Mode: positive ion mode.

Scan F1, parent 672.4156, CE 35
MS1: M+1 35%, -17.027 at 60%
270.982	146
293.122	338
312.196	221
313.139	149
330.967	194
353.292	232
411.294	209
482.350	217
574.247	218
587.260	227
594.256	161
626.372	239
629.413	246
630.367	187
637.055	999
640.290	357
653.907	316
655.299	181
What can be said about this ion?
Mass differences fit C3H6 to 630.367, C2H6O to 626.372. Formula: undetermined. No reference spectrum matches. Retention time: 79.7 min.

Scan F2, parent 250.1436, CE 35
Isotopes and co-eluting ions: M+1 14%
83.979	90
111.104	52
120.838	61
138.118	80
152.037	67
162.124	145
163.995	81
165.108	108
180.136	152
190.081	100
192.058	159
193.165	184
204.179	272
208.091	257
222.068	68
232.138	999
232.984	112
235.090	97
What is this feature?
Best ion formula, uncertain: C14H20NO3+. Much of the strong signal is not assigned to this ion. Retention time: 80.1 min.

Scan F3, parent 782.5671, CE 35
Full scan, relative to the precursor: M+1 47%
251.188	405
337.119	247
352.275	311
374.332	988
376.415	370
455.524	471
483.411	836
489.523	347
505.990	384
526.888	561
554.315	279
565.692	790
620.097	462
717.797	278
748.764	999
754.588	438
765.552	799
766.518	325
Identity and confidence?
Best ion formula, uncertain: C44H81NO8P+. This scan alone may not settle the call. Retention time: 80.0 min.

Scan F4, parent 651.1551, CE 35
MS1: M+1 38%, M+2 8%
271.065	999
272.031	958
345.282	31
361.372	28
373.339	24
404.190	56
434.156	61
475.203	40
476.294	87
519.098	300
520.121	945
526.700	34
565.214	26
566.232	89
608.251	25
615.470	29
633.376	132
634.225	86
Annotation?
Candidate ion formulas, none certain: C29H31O17+ 0.83. Top candidate: [M+H]+ of C29H30O17. Under C29H31O17+: peaks explained: 519.098 C20H23O16+, 271.065 C8H15O10+. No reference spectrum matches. Retention time: 79.9 min.

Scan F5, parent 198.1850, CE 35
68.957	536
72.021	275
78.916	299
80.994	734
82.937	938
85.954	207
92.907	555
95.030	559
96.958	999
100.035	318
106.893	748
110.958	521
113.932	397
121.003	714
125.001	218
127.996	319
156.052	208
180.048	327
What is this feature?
Formula: undetermined. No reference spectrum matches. Retention time: 79.7 min.

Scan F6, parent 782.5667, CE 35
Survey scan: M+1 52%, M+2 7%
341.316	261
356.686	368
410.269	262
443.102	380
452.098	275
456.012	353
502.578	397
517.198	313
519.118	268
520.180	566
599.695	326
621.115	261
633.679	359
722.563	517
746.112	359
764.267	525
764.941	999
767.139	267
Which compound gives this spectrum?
Best ion formula, uncertain: C44H81NO8P+. This scan alone may not settle the call. Much of the strong signal is not assigned to this ion. Retention time: 79.8 min.

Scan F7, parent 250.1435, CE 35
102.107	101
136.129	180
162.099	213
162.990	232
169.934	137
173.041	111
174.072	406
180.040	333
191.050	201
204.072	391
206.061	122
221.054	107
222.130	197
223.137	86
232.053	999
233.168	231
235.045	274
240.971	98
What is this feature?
Best ion formula, uncertain: C14H20NO3+. Much of the strong signal is not assigned to this ion. Retention time: 79.6 min.

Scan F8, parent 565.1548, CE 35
235.110	15
271.061	999	C15H11O5+
335.281	11
376.784	19
385.377	14
403.206	46
421.160	11
433.111	486	C21H21O10+
449.229	14
491.303	16
505.338	39
506.427	12
507.470	11
518.490	11
519.484	13
521.564	10
546.544	33
547.217	76
Identity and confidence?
[M+H]+ of C26H28O14; a weak lead is Apiin, O=c1cc(-c2ccc(O)cc2)oc2cc(OC3OC(CO)C(O)C(O)C3OC3OCC(O)(CO)C3O)cc(O)c12 or something close to it. Retention time: 80.1 min.
Chance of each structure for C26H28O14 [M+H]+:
  Apiin, O=c1cc(-c2ccc(O)cc2)oc2cc(OC3OC(CO)C(O)C(O)C3OC3OCC(O)(CO)C3O)cc(O)c12 0.30
  not listed 0.70

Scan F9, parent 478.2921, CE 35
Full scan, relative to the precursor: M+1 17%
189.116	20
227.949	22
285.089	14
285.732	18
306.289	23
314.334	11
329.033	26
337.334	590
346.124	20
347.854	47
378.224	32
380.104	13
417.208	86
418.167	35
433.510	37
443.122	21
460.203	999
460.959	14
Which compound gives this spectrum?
Best ion formula, uncertain: C23H45NO7P+. This scan alone may not settle the call. Much of the strong signal is not assigned to this ion. Retention time: 79.5 min.

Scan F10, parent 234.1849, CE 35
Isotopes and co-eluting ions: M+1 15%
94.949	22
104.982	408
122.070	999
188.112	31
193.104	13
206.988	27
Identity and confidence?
Best ion formula, uncertain: C15H24NO+. Much of the strong signal is not assigned to this ion. Retention time: 80.4 min.

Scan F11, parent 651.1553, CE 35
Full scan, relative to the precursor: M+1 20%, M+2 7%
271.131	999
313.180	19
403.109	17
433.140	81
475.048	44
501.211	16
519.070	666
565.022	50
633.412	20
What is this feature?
The ion is C29H31O17+. This scan alone may not settle the call. Retention time: 80.4 min.

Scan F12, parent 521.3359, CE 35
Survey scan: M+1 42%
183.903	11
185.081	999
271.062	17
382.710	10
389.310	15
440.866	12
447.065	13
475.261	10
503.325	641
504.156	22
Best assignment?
Mass differences fit H2O to 503.325. Candidate ion formulas, none certain: C32H45N2O4+ 0.51. Top candidate: [M+H]+ of C32H44N2O4. Under C32H45N2O4+: fragments: 503.325 C32H43N2O3+, 185.081 C9H13O4+. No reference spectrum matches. Retention time: 80.1 min.

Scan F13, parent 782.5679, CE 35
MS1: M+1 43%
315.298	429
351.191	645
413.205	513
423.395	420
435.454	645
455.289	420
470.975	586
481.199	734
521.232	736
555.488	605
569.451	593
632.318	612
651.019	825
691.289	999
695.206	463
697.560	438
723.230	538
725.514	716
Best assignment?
Best ion formula, uncertain: C44H81NO8P+. This scan alone may not settle the call. Much of the strong signal is not assigned to this ion. Retention time: 79.8 min.

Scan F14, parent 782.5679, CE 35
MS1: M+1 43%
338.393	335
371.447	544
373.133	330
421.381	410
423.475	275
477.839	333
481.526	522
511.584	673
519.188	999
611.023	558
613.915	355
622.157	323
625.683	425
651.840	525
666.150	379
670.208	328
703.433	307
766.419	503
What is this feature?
Best ion formula, uncertain: C44H81NO8P+. This scan alone may not settle the call. Much of the strong signal is not assigned to this ion. Retention time: 79.9 min.

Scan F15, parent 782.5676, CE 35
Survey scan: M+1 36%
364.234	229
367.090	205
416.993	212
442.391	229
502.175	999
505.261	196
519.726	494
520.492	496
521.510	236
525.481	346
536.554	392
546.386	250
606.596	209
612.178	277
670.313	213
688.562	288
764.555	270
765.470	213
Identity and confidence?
Best ion formula, uncertain: C44H81NO8P+. This scan alone may not settle the call. Retention time: 79.8 min.

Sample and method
Listed for the study as a whole: Petroselinum crispum, blank sample
Instrument: LTQ-FT (Thermo Fisher Scientific)
Sample: treatment: greenhouse grown, 15N labeled; tissue: shoot; organism: Petroselinum crispum
Title: LC-MS analysis of parsley
